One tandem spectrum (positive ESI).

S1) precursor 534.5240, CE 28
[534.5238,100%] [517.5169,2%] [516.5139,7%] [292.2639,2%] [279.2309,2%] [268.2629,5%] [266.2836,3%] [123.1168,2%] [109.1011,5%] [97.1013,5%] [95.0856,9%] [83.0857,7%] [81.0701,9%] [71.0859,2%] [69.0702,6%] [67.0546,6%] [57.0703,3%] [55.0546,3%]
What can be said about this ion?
Tentatively the lipid Cer 35:1;O2 (C35H69NO3, [M+H-H2O]+). Estimated probability 0.64.
Peaks: 55.0546 = C4H7+; 57.0703 = C4H9+; 67.0546 = C5H7+; 69.0702 = C5H9+; 71.0859 = C5H11+; 81.0701 = C6H9+; 83.0857 = C6H11+; 95.0856 = C7H11+; 97.1013 = C7H13+; 109.1011 = C8H13+; 123.1168 = C9H15+; 266.2836 = C18H36N+; 268.2629 = C17H34NO+; 279.2309 = C18H31O2+; 292.2639 = C19H34NO+; 516.5139 = C35H66NO+ loss of H2O; 534.5238 = C35H68NO2+ precursor
